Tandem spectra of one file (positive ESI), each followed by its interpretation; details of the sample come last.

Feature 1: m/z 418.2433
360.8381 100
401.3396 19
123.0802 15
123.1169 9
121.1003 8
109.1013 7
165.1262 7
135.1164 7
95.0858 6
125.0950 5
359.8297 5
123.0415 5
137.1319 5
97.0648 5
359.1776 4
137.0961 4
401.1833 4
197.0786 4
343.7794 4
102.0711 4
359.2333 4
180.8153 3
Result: Best ion formula, uncertain: C20H36NO8+. A better scan would help confirm this. Much of the strong signal is not assigned to this ion. RT 531 s.

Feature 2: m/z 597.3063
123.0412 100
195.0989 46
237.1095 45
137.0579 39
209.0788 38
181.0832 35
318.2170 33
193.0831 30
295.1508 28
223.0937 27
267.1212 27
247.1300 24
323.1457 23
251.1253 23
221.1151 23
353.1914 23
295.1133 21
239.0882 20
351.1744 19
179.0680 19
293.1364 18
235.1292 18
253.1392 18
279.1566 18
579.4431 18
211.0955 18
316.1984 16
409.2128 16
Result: No annotation. RT 536 s.

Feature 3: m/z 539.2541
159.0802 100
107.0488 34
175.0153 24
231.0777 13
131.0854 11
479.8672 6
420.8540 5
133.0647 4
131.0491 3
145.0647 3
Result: Small ions: 131.0854 C10H11+, 107.0488 C7H7O+. Ranked ion formulas (unconfirmed): C31H40O6P+ (score 0.23, explains 84%). RT 538 s.

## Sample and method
Acquired on: LTQ Velos ETD
Study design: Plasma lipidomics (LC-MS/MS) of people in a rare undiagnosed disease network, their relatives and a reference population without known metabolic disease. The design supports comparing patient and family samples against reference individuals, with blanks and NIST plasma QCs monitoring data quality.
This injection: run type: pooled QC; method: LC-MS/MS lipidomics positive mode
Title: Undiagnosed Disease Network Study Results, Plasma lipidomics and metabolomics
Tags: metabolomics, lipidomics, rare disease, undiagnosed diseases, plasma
